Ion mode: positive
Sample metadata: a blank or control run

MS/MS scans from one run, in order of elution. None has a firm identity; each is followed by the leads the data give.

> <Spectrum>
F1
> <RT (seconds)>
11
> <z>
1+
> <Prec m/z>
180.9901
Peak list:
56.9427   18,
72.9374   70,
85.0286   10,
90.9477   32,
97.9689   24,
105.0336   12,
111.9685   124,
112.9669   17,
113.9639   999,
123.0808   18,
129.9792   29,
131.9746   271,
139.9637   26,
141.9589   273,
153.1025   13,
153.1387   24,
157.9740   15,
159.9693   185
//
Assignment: Likely inorganic or metal-containing ion.

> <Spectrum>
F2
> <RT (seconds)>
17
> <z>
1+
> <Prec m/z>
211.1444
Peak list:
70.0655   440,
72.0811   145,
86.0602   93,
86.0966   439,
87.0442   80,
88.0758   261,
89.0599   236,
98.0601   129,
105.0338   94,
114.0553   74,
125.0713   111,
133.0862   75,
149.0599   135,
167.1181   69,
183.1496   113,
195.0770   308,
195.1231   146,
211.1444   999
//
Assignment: Peaks explained: 183.1496 C10H19N2O+, 98.0601 C5H8NO+, 88.0758 C4H10NO+, 86.0966 C5H12N+, 72.0811 C4H10N+, 70.0655 C4H8N+. Best ion formula, uncertain: C11H19N2O2+.

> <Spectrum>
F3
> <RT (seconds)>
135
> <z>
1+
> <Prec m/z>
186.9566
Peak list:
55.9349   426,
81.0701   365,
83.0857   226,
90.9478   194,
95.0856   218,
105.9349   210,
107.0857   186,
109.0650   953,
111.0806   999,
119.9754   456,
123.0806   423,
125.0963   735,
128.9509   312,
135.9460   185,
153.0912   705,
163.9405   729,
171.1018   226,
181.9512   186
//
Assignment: Probably not a sample metabolite as such: iron adduct ion, FeC4H5NO4+. A better scan would help confirm this.

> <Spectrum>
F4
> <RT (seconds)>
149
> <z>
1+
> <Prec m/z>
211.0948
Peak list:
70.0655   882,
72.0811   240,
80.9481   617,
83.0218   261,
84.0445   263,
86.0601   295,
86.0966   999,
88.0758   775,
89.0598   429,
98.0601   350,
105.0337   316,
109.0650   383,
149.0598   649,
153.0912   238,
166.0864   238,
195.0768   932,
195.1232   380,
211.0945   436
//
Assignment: Low-mass fragments fit 89.0598 C4H9O2+, 88.0758 C4H10NO+, 70.0655 C4H8N+.

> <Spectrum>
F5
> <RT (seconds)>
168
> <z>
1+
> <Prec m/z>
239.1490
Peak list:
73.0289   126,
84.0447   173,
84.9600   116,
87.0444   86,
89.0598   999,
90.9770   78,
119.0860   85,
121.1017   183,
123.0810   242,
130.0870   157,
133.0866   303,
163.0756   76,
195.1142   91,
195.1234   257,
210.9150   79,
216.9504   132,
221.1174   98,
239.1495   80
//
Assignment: Main product ions: 195.1234 C8H19O5+, 133.0866 C6H13O3+, 123.0810 C8H11O+, 121.1017 C9H13+, 89.0598 C4H9O2+, 73.0289 C3H5O2+. Tentatively pentaethylene glycol, OCCOCCOCCOCCOCCO (C10H22O6, [M+H]+).
Chance of each structure for C10H22O6 [M+H]+: 56% pentaethylene glycol, OCCOCCOCCOCCOCCO | 44% something else

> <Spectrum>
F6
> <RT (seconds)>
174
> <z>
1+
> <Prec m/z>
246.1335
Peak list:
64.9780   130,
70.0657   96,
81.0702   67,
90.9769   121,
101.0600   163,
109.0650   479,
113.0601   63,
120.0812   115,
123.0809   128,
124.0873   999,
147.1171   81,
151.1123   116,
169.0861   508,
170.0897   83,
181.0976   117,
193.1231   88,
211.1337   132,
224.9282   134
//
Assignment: Assigned ions: 169.0861 C9H13O3+, 109.0650 C7H9O+. C11H20NO5+; most likely C11H16O5 as [M+NH4]+. No structure assigned.

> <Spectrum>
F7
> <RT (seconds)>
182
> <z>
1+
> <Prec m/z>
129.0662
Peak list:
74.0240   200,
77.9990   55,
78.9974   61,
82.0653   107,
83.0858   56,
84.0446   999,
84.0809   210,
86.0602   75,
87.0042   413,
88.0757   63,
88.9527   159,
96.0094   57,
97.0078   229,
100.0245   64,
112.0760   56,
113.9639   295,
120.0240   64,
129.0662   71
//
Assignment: Assigned ions: 86.0602 C4H8NO+, 84.0446 C4H6NO+, 74.0240 C2H4NO2+. The ion is C5H9N2O2+.

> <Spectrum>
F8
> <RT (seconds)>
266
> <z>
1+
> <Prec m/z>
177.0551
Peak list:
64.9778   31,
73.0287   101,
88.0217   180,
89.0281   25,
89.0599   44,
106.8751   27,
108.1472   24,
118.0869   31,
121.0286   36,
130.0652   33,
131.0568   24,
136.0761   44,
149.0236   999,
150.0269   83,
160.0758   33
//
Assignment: Best ion formula, uncertain: C10H9O3+. Possibly formed in the source.

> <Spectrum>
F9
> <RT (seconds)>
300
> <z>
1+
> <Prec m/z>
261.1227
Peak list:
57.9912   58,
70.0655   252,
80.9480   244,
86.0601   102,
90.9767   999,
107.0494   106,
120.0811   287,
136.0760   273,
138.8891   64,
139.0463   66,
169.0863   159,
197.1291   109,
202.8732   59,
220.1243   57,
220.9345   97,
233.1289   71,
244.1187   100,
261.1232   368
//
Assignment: Low-mass fragments fit 136.0760 C8H10NO+, 120.0811 C8H10N+, 70.0655 C4H8N+.

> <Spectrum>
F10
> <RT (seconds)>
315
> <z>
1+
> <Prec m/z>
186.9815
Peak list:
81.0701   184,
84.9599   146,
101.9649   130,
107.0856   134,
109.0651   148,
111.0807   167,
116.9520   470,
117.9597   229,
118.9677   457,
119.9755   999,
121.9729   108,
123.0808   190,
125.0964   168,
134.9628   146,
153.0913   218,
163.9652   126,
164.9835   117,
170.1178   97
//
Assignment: Likely inorganic or metal-containing ion. A better scan would help confirm this.

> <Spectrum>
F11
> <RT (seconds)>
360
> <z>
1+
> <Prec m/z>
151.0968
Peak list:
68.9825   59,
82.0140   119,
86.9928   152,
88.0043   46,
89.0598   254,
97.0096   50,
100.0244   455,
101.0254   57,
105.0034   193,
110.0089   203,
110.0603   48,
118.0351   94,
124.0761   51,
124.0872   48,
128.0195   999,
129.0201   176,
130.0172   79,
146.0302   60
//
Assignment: The ion is C6H15O4+. Some main peaks are unassigned, so the spectrum may be mixed.

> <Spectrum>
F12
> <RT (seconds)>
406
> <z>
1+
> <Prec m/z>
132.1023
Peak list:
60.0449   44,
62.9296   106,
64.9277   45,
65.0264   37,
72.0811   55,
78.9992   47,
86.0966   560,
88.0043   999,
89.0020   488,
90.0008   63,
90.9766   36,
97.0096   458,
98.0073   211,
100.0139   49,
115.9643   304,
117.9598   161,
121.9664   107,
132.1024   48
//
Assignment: Fragments: 86.0966 C5H12N+, 72.0811 C4H10N+, 60.0449 C2H6NO+. The ion is C6H14NO2+. Some main peaks are unassigned, so the spectrum may be mixed.

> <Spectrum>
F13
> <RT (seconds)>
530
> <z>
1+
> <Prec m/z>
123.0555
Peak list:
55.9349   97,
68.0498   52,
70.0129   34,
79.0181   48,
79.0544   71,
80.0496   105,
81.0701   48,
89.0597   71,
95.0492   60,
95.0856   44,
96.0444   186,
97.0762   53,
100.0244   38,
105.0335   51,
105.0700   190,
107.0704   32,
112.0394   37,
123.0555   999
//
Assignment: Fragment formulas: 96.0444 C5H6NO+, 80.0496 C5H6N+, 68.0498 C4H6N+. C6H7N2O+; most likely C6H6N2O as [M+H]+. No structure assigned.

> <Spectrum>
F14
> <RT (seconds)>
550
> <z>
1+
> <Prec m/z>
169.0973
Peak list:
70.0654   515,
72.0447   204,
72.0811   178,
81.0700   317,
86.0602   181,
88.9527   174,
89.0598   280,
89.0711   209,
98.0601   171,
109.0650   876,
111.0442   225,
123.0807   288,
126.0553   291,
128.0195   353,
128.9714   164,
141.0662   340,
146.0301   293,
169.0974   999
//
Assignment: Main product ions: 141.0662 C6H9N2O2+, 109.0650 C7H9O+, 70.0654 C4H8N+. C8H13N2O2+; most likely C8H12N2O2 as [M+H]+. No structure assigned.

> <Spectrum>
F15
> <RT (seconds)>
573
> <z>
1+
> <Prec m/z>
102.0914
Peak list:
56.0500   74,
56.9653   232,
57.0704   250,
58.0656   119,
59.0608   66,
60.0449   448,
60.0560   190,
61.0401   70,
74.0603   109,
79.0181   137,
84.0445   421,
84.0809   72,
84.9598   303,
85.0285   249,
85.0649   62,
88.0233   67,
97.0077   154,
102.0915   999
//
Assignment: Fragment formulas: 84.0809 C5H10N+, 74.0603 C3H8NO+, 60.0449 C2H6NO+, 58.0656 C3H8N+, 57.0704 C4H9+, 56.0500 C3H6N+. The ion is C5H12NO+.
